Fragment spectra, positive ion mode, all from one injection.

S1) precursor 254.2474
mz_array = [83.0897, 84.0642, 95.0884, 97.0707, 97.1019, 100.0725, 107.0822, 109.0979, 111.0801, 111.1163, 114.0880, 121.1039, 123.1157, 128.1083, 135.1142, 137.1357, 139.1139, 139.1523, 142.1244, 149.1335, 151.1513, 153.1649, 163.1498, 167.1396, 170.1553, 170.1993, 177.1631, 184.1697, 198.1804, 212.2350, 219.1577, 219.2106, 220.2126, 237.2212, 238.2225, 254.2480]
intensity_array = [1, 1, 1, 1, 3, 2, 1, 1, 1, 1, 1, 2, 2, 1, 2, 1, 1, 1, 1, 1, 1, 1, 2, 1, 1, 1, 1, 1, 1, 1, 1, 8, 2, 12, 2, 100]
ann = ["", "", "", "", "C7H13+", "", "", "", "C7H11O+", "C8H15+", "", "", "C9H15+", "C7H14NO+", "", "", "", "", "C8H16NO+", "", "", "C11H21+", "", "", "C10H20NO+ loss of C6H12", "", "C13H21+ loss of C3H11NO", "C11H22NO+ loss of C5H10", "", "", "", "C16H27+ loss of H2O + NH3", "", "C16H29O+ loss of NH3", "", "C16H32NO+ precursor"]
Annotation?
C16H32NO+; most likely C16H31NO as [M+H]+. No structure assigned. Class: Fatty Acyls. RT 394 s.

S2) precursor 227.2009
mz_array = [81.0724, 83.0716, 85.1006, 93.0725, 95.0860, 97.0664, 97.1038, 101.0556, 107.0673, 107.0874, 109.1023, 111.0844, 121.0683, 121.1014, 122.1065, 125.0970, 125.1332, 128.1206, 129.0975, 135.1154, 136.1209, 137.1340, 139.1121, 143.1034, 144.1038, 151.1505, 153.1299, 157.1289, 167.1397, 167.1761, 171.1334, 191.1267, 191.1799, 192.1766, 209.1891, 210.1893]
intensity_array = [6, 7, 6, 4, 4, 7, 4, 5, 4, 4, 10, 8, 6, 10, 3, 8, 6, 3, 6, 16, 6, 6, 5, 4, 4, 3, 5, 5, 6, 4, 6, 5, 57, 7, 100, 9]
ann = ["", "", "C6H13+", "", "C7H11+", "C6H9O+", "", "", "", "", "C8H13+", "", "", "C9H13+", "", "C8H13O+", "C9H17+", "", "", "", "", "C10H17+ loss of C4H10O2", "C9H15O+ loss of C5H12O", "", "", "", "", "", "", "", "", "", "C14H23+ loss of 2 H2O", "", "C14H25O+ loss of H2O", ""]
Annotation?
[M+H]+ of C14H26O2; a weak lead is delta-Tetradecalactone, CCCCCCCCCC1CCCC(=O)O1 or something close to it. RT 388 s.
Chance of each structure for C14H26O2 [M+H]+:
delta-Tetradecalactone, CCCCCCCCCC1CCCC(=O)O1: 28%
gamma-Tetradecalactone, CCCCCCCCCCC1CCC(=O)O1: 7%
8-heptyloxocan-2-one, CCCCCCCC1CCCCCC(=O)O1: 4%
other: 61%

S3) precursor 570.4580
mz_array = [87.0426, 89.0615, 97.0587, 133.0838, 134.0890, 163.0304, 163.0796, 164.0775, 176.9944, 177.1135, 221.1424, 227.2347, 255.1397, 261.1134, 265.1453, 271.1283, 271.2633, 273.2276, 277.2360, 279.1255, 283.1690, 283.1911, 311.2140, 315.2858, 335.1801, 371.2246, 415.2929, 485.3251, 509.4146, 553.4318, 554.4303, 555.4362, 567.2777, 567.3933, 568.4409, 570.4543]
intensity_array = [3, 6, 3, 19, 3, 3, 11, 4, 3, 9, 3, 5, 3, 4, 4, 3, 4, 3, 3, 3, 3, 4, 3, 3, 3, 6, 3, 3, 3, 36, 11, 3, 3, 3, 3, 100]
ann = ["C4H7O2+", "C4H9O2+", "", "", "", "", "", "", "", "C8H17O4+", "", "C15H31O+", "", "", "C15H21O4+", "", "C17H35O2+", "", "C15H33O4+", "", "", "C16H27O4+", "", "", "", "C16H35O9+", "", "", "", "C29H61O9+ loss of NH3", "C28H60NO9+ loss of CH4", "", "", "", "", "C29H64NO9+ precursor"]
Best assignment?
Composition C29H64NO9+; not identified further. This scan alone may not settle the call. RT 411 s.

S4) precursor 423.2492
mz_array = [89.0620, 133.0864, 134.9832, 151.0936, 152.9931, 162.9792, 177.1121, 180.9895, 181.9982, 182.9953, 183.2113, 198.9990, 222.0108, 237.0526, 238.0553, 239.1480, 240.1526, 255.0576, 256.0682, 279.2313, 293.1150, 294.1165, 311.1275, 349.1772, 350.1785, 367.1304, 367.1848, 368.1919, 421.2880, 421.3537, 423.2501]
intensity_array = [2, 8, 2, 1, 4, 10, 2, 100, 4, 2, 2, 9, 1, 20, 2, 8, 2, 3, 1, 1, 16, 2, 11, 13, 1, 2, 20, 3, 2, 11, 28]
ann = ["", "C6H13O3+", "", "", "", "C4H4O5P+", "", "C4H6O6P+", "", "", "", "C4H8O7P+", "", "C8H14O6P+", "", "", "", "", "", "", "C12H22O6P+", "", "C12H24O7P+", "C16H30O6P+ loss of C4H10O", "", "", "C16H32O7P+ loss of C4H8", "", "", "", "C20H40O7P+ precursor"]
Which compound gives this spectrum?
[M+H]+ of C20H39O7P, probably dibutyl 2-dibutoxyphosphorylbutanedioate, CCCCOC(=O)CC(C(=O)OCCCC)P(=O)(OCCCC)OCCCC. RT 408 s.
Chance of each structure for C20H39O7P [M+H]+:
dibutyl 2-dibutoxyphosphorylbutanedioate, CCCCOC(=O)CC(C(=O)OCCCC)P(=O)(OCCCC)OCCCC: 76%
other: 24%

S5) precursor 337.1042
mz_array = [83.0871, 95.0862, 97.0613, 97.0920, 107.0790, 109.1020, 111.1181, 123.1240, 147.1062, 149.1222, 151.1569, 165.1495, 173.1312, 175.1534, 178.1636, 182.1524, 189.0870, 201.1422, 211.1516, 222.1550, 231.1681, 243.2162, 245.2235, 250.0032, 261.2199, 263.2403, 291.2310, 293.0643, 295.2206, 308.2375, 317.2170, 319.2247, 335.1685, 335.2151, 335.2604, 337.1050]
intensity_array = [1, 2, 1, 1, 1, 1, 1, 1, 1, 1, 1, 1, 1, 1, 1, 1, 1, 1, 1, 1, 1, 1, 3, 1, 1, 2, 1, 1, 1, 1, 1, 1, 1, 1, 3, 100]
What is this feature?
Tentative composition C18H18NaO5+. This ion alone may not settle the call. RT 412 s.

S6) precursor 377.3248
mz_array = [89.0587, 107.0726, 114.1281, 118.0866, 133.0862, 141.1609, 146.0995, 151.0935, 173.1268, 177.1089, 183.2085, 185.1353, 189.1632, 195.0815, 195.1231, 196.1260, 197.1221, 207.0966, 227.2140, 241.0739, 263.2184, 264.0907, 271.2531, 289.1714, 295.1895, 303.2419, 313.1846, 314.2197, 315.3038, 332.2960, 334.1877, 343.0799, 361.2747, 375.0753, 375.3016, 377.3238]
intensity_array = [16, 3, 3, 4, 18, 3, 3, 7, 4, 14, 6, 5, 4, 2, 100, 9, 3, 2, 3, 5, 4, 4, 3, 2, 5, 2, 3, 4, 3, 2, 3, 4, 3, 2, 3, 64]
ann = ["", "", "", "", "", "", "", "", "", "", "", "", "", "", "C8H19O5+", "", "", "", "", "", "", "", "", "", "", "", "", "", "", "", "", "", "", "", "", "C21H45O5+ precursor"]
Best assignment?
C21H45O5+; most likely C21H44O5 as [M+H]+. No structure assigned. This scan alone may not settle the call. RT 404 s.
Chance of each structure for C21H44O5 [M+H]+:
2-[2-[2-(2-tridecoxyethoxy)ethoxy]ethoxy]ethanol, CCCCCCCCCCCCCOCCOCCOCCOCCO: 31%
1-[2-[2-[2-(2-hexoxyethoxy)ethoxy]ethoxy]ethoxy]heptane, CCCCCCCOCCOCCOCCOCCOCCCCCC: 3%
2-[2-[2-(2-tridecan-6-yloxyethoxy)ethoxy]ethoxy]ethanol, CCCCCCCC(CCCCC)OCCOCCOCCOCCO: 3%
1-[2-[2-[2-(2-pentoxyethoxy)ethoxy]ethoxy]ethoxy]octane, CCCCCCCCOCCOCCOCCOCCOCCCCC: 3%
2-[2-[2-(2-tridecan-7-yloxyethoxy)ethoxy]ethoxy]ethanol, CCCCCCC(CCCCCC)OCCOCCOCCOCCO: 3%
other: 57%

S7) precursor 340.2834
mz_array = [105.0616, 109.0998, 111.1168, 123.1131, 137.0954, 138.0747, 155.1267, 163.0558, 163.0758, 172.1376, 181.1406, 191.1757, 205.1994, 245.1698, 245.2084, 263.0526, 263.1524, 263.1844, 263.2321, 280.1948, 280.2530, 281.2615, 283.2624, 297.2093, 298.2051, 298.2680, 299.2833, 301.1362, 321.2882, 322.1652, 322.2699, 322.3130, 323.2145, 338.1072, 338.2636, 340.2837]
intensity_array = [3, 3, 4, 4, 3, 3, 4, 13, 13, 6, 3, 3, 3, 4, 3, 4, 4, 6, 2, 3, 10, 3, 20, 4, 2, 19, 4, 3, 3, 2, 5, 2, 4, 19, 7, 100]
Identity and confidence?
Tentative composition C20H38NO3+. RT 407 s.

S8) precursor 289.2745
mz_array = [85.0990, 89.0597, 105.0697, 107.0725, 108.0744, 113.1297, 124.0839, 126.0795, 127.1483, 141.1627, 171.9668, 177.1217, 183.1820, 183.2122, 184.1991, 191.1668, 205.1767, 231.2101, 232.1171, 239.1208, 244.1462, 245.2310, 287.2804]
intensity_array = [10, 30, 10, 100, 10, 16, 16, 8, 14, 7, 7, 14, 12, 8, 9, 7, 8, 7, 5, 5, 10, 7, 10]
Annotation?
Composition C17H37O3+; not identified further. This scan alone may not settle the call. Some main peaks are unassigned, so the spectrum may be mixed. RT 411 s.

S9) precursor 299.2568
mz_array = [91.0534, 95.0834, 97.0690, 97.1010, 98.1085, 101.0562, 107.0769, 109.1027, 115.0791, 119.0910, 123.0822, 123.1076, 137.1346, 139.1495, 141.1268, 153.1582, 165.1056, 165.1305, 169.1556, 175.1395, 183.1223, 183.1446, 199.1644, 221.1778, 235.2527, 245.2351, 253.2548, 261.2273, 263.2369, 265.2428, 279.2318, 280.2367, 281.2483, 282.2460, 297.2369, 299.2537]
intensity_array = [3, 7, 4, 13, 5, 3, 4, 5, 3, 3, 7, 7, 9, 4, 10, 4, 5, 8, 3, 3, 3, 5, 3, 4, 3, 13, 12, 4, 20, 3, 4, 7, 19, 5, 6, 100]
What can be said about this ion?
Losses from the precursor: H2O to 281.2483, 2 H2O to 263.2369. Small ions: 139.1495 C10H19+, 109.1027 C8H13+, 97.1010 C7H13+. RT 399 s.

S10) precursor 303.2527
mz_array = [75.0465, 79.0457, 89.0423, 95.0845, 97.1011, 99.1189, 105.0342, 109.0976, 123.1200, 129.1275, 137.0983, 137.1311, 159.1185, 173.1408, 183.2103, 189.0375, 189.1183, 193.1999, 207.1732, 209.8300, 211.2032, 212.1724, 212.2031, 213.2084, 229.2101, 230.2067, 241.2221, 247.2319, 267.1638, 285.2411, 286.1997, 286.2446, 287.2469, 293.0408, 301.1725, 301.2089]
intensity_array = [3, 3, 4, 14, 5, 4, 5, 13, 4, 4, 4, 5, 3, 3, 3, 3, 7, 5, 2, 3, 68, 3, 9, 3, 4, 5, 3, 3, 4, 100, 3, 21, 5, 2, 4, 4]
ann = ["", "", "", "C7H11+", "C7H13+", "", "", "", "", "C8H17O+", "", "C10H17+", "", "", "", "", "", "", "", "", "", "", "", "", "", "", "", "", "", "C17H33O3+ loss of H2O", "", "", "", "", "", ""]
Which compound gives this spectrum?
Tentatively the lipid MG 14:0 (C17H34O4, [M+H]+). This scan alone may not settle the call. RT 391 s.

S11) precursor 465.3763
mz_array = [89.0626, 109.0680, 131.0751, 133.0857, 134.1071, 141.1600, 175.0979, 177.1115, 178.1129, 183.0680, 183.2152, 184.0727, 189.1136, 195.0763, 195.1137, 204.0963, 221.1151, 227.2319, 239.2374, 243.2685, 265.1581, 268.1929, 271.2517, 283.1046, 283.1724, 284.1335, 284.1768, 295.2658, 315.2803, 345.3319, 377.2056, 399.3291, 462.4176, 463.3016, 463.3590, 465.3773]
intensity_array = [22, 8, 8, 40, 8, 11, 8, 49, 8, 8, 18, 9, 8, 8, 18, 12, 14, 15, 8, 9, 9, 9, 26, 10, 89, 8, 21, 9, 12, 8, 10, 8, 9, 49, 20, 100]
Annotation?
Tentative composition C25H53O7+. RT 408 s.

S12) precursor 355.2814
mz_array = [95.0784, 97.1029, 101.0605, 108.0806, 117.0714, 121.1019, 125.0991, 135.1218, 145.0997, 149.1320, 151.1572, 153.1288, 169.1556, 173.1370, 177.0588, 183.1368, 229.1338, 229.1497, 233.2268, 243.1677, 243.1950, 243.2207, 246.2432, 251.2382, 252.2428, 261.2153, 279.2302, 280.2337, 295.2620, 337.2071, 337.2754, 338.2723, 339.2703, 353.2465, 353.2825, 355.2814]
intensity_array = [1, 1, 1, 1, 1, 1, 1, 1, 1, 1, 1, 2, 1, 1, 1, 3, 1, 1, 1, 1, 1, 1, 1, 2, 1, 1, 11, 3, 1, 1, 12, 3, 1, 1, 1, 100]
ann = ["", "C7H13+", "C5H9O2+", "", "C9H9+", "C9H13+", "", "", "C11H13+", "C11H17+", "", "C10H17O+", "", "", "", "C11H19O2+", "", "", "C17H29+", "", "C14H27O3+", "", "", "C17H31O+", "", "", "C18H31O2+ loss of C3H8O2", "", "C19H35O2+ loss of C2H4O2", "", "C21H37O3+ loss of H2O", "", "", "", "", "C21H39O4+ precursor"]
What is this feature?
Tentative composition C21H39O4+. This scan alone may not settle the call. RT 398 s.

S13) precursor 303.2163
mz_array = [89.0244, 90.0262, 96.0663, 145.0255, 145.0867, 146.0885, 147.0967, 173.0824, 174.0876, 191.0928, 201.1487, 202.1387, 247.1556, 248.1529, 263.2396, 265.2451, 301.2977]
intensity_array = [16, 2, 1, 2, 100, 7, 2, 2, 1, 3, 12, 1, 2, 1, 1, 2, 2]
ann = ["C3H5O3+", "", "", "", "C7H13O3+", "", "", "", "", "", "C11H21O3+", "", "", "", "", "", ""]
What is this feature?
[M+H]+ of C16H30O5, probably dibutyl 2-butoxybutanedioate, CCCCOC(=O)CC(OCCCC)C(=O)OCCCC. RT 405 s.
Chance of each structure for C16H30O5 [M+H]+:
dibutyl 2-butoxybutanedioate, CCCCOC(=O)CC(OCCCC)C(=O)OCCCC: 71%
bis(2-methylpropyl) 2-(2-methylpropoxy)butanedioate, CC(C)COC(=O)CC(OCC(C)C)C(=O)OCC(C)C: 3%
other: 26%

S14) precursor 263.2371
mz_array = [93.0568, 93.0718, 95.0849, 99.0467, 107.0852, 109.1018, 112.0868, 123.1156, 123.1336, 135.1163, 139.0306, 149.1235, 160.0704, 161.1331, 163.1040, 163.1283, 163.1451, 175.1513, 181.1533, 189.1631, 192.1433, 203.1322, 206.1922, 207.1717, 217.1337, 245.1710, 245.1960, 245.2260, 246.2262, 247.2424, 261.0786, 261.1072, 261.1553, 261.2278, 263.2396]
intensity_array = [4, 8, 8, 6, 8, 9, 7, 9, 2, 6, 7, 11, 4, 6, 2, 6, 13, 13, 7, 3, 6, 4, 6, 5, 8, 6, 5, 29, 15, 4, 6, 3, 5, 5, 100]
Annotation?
Composition C18H31O+; not identified further. RT 408 s.

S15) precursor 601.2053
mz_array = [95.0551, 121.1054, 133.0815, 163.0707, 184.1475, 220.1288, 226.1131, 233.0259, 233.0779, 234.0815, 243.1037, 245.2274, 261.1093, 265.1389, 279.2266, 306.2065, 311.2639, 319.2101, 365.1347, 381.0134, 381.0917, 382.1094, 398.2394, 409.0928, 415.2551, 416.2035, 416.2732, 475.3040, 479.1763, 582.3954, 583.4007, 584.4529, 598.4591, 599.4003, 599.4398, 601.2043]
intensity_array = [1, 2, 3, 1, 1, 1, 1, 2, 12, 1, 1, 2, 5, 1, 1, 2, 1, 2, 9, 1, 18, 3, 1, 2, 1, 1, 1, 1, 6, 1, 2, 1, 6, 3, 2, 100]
ann = ["", "", "", "", "", "", "", "", "C11H14NaO4+", "", "C15H15O3+", "", "C13H18NaO4+", "C13H22NaO4+", "", "", "", "", "", "", "C19H18NaO7+", "", "", "", "", "", "", "", "", "", "", "", "", "", "", "C32H34NaO10+ precursor"]
Annotation?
C32H34NaO10+; most likely C32H34O10 as [M+Na]+. No structure assigned. This ion alone may not settle the call. RT 394 s.

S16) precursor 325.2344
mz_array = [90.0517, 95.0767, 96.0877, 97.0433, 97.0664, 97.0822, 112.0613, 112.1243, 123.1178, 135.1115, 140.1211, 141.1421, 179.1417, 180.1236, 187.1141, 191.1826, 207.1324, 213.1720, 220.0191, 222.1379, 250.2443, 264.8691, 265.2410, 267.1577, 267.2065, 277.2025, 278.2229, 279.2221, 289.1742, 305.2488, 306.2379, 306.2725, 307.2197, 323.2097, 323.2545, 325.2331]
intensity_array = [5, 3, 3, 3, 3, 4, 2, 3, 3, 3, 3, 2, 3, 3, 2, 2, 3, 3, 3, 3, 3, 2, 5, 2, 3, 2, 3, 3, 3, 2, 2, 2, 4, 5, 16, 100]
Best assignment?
Composition C17H34NaO4+; not identified further. This ion alone may not settle the call. RT 390 s.

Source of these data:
Source: Homo sapiens
MS platform: maXis
Material: skin swab
Treatment: decomposition of donor body outdoors
Clinical group: deceased
Extract: 80% methanol
Method: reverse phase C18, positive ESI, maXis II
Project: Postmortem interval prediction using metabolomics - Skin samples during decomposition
